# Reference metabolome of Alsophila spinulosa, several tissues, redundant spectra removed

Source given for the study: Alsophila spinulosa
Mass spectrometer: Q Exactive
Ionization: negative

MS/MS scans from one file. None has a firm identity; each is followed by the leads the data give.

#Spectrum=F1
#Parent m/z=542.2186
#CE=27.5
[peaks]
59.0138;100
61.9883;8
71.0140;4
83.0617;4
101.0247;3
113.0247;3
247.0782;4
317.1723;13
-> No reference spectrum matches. Formula candidates: C24H36N3O9S-, score 0.15. By mass alone: 59.0138 C2H3O2-.

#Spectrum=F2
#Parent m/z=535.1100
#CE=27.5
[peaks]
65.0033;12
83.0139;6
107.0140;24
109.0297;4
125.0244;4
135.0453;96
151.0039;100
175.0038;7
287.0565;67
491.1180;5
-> Tentatively O=C(O)CC(=O)OCC1OC(Oc2cc(O)c3c(c2)OC(c2ccc(O)c(O)c2)CC3=O)C(O)C(O)C1O or a related isomer (C24H24O14, [M-H]-). Likely class: Flavonoids. Estimated probability 0.53.
Annotated peaks: 287.0565 C15H11O6-; 135.0453 C8H7O2-; 125.0244 C6H5O3-; 83.0139 C4H3O2-; 65.0033 C4HO-
Candidates for C24H24O14 [M-H]-, with the chance of each: O=C(O)CC(=O)OCC1OC(Oc2cc(O)c3c(c2)OC(c2ccc(O)c(O)c2)CC3=O)C(O)C(O)C1O 32%; O=C(O)CC(=O)OCC1OC(Oc2cc(C3CC(=O)c4c(O)cc(O)cc4O3)ccc2O)C(O)C(O)C1O (in silico) 6%; not listed 62%

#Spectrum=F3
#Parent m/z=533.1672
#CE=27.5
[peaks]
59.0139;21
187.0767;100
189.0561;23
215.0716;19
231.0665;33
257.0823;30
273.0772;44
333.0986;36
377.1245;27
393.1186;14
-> Ion formula probably C26H29O12-. Estimated probability 0.61.
Annotated peaks: 393.1186 C19H21O9-; 377.1245 C19H21O8-; 333.0986 C17H17O7-; 273.0772 C15H13O5-; 257.0823 C15H13O4-; 231.0665 C13H11O4-; 215.0716 C13H11O3-; 189.0561 C11H9O3-; 187.0767 C12H11O2-; 59.0139 C2H3O2-

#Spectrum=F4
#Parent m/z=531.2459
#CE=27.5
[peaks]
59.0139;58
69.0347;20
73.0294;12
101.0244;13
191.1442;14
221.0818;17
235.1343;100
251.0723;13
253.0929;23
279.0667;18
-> Ion formula probably C25H39O12-. Estimated probability 0.77.
Annotated peaks: 279.0667 C17H11O4-; 253.0929 C9H17O8-; 251.0723 C16H11O3-; 235.1343 C14H19O3-; 221.0818 C12H13O4-; 191.1442 C13H19O-; 101.0244 C4H5O3-; 73.0294 C3H5O2-; 69.0347 C4H5O-; 59.0139 C2H3O2-

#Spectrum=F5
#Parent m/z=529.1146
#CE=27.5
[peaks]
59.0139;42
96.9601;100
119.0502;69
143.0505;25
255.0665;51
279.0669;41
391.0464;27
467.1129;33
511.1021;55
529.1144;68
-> Ion C29H21O10-, likely [M-H]- of C29H22O10; structure open. Estimated probability 0.97.
Annotated peaks: 529.1144 C29H21O10- (precursor); 511.1021 C29H19O9- (loss of H2O); 467.1129 C28H19O7- (loss of CH2O3); 391.0464 C21H11O8-; 279.0669 C17H11O4-; 255.0665 C15H11O4-; 143.0505 C10H7O-; 119.0502 C8H7O-; 59.0139 C2H3O2-

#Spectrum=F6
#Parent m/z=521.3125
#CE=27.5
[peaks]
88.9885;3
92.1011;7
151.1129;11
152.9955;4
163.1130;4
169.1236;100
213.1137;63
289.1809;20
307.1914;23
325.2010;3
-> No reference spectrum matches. No formula scored well. By mass alone: 169.1236 C10H17O2-, 151.1129 C10H15O-.

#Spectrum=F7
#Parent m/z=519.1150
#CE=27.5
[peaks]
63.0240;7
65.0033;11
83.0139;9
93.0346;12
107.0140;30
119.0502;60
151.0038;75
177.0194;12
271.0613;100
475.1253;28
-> Tentatively O=C(O)CC(=O)OCC1OC(Oc2cc(O)c3c(c2)OC(c2ccc(O)cc2)CC3=O)C(O)C(O)C1O or a related isomer (C24H24O13, [M-H]-). Likely class: Flavonoids. Estimated probability 0.52.
Annotated peaks: 475.1253 C23H23O11- (loss of CO2); 271.0613 C15H11O5-; 177.0194 C9H5O4-; 119.0502 C8H7O-; 93.0346 C6H5O-; 83.0139 C4H3O2-; 65.0033 C4HO-; 63.0240 C5H3-
Candidates for C24H24O13 [M-H]-, with the chance of each: O=C(O)CC(=O)OCC1OC(Oc2cc(O)c3c(c2)OC(c2ccc(O)cc2)CC3=O)C(O)C(O)C1O 35%; not listed 65%

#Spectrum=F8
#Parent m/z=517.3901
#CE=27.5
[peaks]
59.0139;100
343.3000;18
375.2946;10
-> Ion formula probably C32H53O5-. Estimated probability 0.89.
Annotated peaks: 343.3000 C24H39O-; 59.0139 C2H3O2-

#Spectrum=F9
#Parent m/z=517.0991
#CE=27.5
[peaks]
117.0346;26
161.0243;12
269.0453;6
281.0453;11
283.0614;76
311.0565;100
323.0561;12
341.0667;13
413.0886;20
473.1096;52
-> [M-H]- of C24H22O13; best candidate, uncertain: O=C(O)CC(=O)OCC1OC(c2c(O)cc(O)c3c(=O)cc(-c4ccc(O)cc4)oc23)C(O)C(O)C1O. Estimated probability 0.59.
Annotated peaks: 473.1096 C23H21O11- (loss of CO2); 413.0886 C21H17O9-; 341.0667 C18H13O7-; 323.0561 C18H11O6-; 311.0565 C17H11O6-; 283.0614 C16H11O5-; 281.0453 C16H9O5-; 269.0453 C15H9O5-; 161.0243 C9H5O3-; 117.0346 C8H5O-
Candidates for C24H22O13 [M-H]-, with the chance of each: O=C(O)CC(=O)OCC1OC(c2c(O)cc(O)c3c(=O)cc(-c4ccc(O)cc4)oc23)C(O)C(O)C1O 59%; not listed 41%

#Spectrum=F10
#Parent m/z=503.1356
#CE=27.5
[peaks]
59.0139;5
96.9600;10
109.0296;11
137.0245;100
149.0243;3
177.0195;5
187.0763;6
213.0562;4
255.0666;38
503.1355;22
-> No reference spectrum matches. Formula candidates: C28H23O9-, score 0.57. The first would be C28H24O9 as [M-H]-. Under C28H23O9-: fragments: 255.0666 C15H11O4-, 213.0562 C13H9O3-, 187.0763 C12H11O2-, 177.0195 C9H5O4-, 137.0245 C7H5O3-, 109.0296 C6H5O2-, 59.0139 C2H3O2-.

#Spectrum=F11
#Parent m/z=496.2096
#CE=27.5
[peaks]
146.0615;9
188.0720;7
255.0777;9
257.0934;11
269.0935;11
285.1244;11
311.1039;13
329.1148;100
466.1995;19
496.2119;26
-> Ion C26H30N3O7-, likely [M-H]- of C26H31N3O7; structure open. Estimated probability 0.78.
Annotated peaks: 496.2119 C26H30N3O7- (precursor); 466.1995 C25H28N3O6- (loss of CH2O); 329.1148 C17H17N2O5-; 311.1039 C17H15N2O4-; 285.1244 C16H17N2O3-; 269.0935 C15H13N2O3-; 257.0934 C14H13N2O3-; 255.0777 C14H11N2O3-; 188.0720 C11H10NO2-; 146.0615 C9H8NO-

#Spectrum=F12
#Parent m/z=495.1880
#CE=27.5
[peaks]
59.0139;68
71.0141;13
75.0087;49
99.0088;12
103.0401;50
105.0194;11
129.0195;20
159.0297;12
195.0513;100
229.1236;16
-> Ion formula probably C24H31O11-. Estimated probability 0.78.
Annotated peaks: 229.1236 C15H17O2-; 195.0513 C6H11O7-; 159.0297 C6H7O5-; 129.0195 C5H5O4-; 105.0194 C3H5O4-; 103.0401 C4H7O3-; 99.0088 C4H3O3-; 75.0087 C2H3O3-; 71.0141 C3H3O2-; 59.0139 C2H3O2-

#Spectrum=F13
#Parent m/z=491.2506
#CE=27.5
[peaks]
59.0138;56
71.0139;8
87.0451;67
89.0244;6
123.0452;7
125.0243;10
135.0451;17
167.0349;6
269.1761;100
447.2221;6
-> Ion C23H39O11-, likely [M+CH3COO]- of C21H36O9; structure open. Estimated probability 0.71.
Annotated peaks: 269.1761 C15H25O4-; 167.0349 C8H7O4-; 135.0451 C8H7O2-; 125.0243 C6H5O3-; 123.0452 C7H7O2-; 89.0244 C3H5O3-; 87.0451 C4H7O2-; 71.0139 C3H3O2-; 59.0138 C2H3O2-

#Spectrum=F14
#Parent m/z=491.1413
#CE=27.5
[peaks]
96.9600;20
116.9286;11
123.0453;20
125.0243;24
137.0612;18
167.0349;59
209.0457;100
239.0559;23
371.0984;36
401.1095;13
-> Tentatively CC(=O)c1c(OC2OC(CO)C(O)C(O)C2O)cc(O)c(C2OC(CO)C(O)C(O)C2O)c1O or a related isomer (C20H28O14, [M-H]-). Likely class: Organooxygen compounds. Estimated probability 0.50.
Annotated peaks: 401.1095 C17H21O11- (loss of C3H6O3); 371.0984 C16H19O10-; 239.0559 C11H11O6-; 209.0457 C10H9O5-; 167.0349 C8H7O4-; 137.0612 C8H9O2-; 125.0243 C6H5O3-; 123.0453 C7H7O2-
Candidates for C20H28O14 [M-H]-, with the chance of each: CC(=O)c1c(OC2OC(CO)C(O)C(O)C2O)cc(O)c(C2OC(CO)C(O)C(O)C2O)c1O 15%; CC(=O)c1c(O)cc(OC2OC(CO)C(O)C(O)C2O)c(C2OC(CO)C(O)C(O)C2O)c1O (in silico) 3%; not listed 82%

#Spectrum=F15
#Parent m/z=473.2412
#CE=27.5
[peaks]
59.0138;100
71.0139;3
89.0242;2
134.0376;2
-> Ion formula probably C23H37O10-. Estimated probability 0.51.
Annotated peaks: 59.0138 C2H3O2-

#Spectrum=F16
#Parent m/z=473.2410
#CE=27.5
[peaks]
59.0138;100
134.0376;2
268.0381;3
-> Ion formula probably C23H37O10-. Estimated probability 0.51.
Annotated peaks: 59.0138 C2H3O2-

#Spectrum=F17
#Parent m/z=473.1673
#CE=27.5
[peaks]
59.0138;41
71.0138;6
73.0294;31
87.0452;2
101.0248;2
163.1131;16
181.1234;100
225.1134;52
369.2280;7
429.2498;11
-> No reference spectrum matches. Formula candidates: C21H29O12-, score 0.73; C22H25N4O8-, score 0.14. Under C21H29O12-: main product ions: 225.1134 C12H17O4-, 181.1234 C11H17O2-, 163.1131 C11H15O-, 73.0294 C3H5O2-, 71.0138 C3H3O2-, 59.0138 C2H3O2-.

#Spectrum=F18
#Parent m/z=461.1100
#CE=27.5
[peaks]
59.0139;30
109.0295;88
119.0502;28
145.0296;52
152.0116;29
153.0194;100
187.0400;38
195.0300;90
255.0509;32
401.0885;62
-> Ion formula probably C22H21O11-. Estimated probability 0.78.
Annotated peaks: 401.0885 C20H17O9- (loss of C2H4O2); 255.0509 C11H11O7-; 195.0300 C9H7O5-; 187.0400 C11H7O3-; 153.0194 C7H5O4-; 152.0116 C7H4O4-•; 145.0296 C9H5O2-; 119.0502 C8H7O-; 109.0295 C6H5O2-; 59.0139 C2H3O2-

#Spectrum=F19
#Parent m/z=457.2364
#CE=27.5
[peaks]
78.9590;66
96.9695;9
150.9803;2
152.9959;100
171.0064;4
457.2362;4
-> Tentatively the lipid LPA 20:4 (C23H39O7P, [M-H]-). Estimated probability 0.60.
Annotated peaks: 457.2362 C23H38O7P- (precursor); 171.0064 C3H8O6P-; 152.9959 C3H6O5P-; 96.9695 H2O4P-; 78.9590 O3P-

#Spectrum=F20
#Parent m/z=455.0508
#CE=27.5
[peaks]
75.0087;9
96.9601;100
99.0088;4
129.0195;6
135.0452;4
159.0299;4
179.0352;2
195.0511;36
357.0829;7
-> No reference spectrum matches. Formula candidates: C15H19O14S-, score 0.61. The first would be C15H20O14S as [M-H]-. Under C15H19O14S-: assigned ions: 357.0829 C15H17O10-, 195.0511 C6H11O7-, 129.0195 C5H5O4-, 99.0088 C4H3O3-, 96.9601 HO4S-, 75.0087 C2H3O3-.

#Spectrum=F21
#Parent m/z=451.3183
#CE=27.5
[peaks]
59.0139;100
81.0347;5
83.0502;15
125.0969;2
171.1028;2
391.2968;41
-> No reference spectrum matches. Formula candidates: C25H43N2O5-, score 0.77. Under C25H43N2O5-: fragment formulas: 391.2968 C23H39N2O3-, 83.0502 C5H7O-, 81.0347 C5H5O-, 59.0139 C2H3O2-. Precursor loses C2H4O2 to 391.2968.

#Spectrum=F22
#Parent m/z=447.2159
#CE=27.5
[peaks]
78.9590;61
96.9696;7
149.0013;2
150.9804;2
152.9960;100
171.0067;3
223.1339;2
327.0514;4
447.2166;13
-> Probably LPA 18:3;O, C21H37O8P, as [M-H]-. Estimated probability 0.80.
Annotated peaks: 447.2166 C21H36O8P- (precursor); 152.9960 C3H6O5P-; 96.9696 H2O4P-; 78.9590 O3P-

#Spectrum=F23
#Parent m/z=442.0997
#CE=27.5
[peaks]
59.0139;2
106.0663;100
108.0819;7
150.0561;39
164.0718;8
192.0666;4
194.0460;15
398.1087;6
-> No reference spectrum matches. Formula candidates: C18H20NO12-, score 0.88. The first would be C18H21NO12 as [M-H]-. Under C18H20NO12-: fragment formulas: 398.1087 C17H20NO10-, 194.0460 C9H8NO4-, 192.0666 C10H10NO3-, 164.0718 C9H10NO2-, 150.0561 C8H8NO2-, 108.0819 C7H10N-, 106.0663 C7H8N-.

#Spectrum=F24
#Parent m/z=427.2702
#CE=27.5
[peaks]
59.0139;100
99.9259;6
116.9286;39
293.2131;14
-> Ion formula probably C23H39O7-. Estimated probability 0.73.
Annotated peaks: 293.2131 C18H29O3-; 59.0139 C2H3O2-

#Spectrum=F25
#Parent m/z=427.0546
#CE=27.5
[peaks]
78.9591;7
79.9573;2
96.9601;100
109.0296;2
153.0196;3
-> Ion C14H19O13S-, likely [M-H]- of C14H20O13S; structure open. Estimated probability 0.86.
Annotated peaks: 96.9601 HO4S-

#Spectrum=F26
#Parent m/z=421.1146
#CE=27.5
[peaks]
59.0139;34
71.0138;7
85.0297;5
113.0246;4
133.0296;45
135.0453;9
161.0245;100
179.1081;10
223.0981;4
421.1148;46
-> Ion formula probably C20H21O10-. Estimated probability 0.69.
Annotated peaks: 421.1148 C20H21O10- (precursor); 223.0981 C12H15O4-; 179.1081 C11H15O2-; 161.0245 C9H5O3-; 135.0453 C8H7O2-; 133.0296 C8H5O2-; 113.0246 C5H5O3-; 85.0297 C4H5O2-; 71.0138 C3H3O2-; 59.0139 C2H3O2-

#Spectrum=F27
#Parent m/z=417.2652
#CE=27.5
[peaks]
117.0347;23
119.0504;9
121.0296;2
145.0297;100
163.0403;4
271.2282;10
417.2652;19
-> [M-H]- of C25H38O5; probably O=C(O)CCCCCCCCCCCCCCCOC(=O)C=Cc1ccc(O)cc1 or a near isomer. Estimated probability 0.75.
Annotated peaks: 417.2652 C25H37O5- (precursor); 271.2282 C16H31O3-; 145.0297 C9H5O2-; 119.0504 C8H7O-; 117.0347 C8H5O-
Candidates for C25H38O5 [M-H]-, with the chance of each: O=C(O)CCCCCCCCCCCCCCCOC(=O)C=Cc1ccc(O)cc1 75%; not listed 25%

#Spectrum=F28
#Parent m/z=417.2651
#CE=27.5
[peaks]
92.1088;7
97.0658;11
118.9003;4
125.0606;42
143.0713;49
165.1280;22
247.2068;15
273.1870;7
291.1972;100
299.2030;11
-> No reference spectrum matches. No formula scored well. By mass alone: 143.0713 C7H11O3-, 125.0606 C7H9O2-, 97.0658 C6H9O-.

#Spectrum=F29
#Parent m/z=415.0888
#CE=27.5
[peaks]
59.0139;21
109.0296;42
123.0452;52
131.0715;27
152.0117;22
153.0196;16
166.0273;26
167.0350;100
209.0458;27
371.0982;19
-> Ion formula probably C17H19O12-. Estimated probability 0.81.
Annotated peaks: 371.0982 C16H19O10- (loss of CO2); 209.0458 C10H9O5-; 167.0350 C8H7O4-; 166.0273 C8H6O4-•; 153.0196 C7H5O4-; 152.0117 C7H4O4-•; 131.0715 C6H11O3-; 123.0452 C7H7O2-; 109.0296 C6H5O2-; 59.0139 C2H3O2-

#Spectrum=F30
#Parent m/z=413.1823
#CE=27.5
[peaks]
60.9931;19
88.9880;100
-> Ion formula probably C20H29O9-. Estimated probability 0.89.
Annotated peaks: 88.9880 C2HO4-; 60.9931 CHO3-

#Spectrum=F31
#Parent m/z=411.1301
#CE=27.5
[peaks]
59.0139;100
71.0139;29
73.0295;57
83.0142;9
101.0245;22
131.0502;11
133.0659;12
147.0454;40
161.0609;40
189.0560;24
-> Ion C19H23O10-, likely [M-H]- of C19H24O10; structure open. Estimated probability 0.79.
Annotated peaks: 189.0560 C11H9O3-; 161.0609 C10H9O2-; 147.0454 C9H7O2-; 133.0659 C9H9O-; 131.0502 C9H7O-; 101.0245 C4H5O3-; 83.0142 C4H3O2-; 73.0295 C3H5O2-; 71.0139 C3H3O2-; 59.0139 C2H3O2-

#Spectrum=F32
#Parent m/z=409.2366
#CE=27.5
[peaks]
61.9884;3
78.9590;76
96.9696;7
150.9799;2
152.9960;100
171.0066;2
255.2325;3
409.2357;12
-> Probably LPA 16:0, C19H39O7P, as [M-H]-. Estimated probability 0.84.
Annotated peaks: 409.2357 C19H38O7P- (precursor); 152.9960 C3H6O5P-; 96.9696 H2O4P-; 78.9590 O3P-

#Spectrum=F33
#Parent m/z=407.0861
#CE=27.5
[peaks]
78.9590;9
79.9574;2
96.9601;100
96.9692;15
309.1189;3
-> Likely inorganic or metal-containing ion. Estimated probability 0.80.

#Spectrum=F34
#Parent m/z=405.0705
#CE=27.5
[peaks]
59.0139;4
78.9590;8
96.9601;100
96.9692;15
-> Ion C12H21O13S-, likely [M-H]- of C12H22O13S; structure open. Estimated probability 0.87.
Annotated peaks: 96.9601 HO4S-
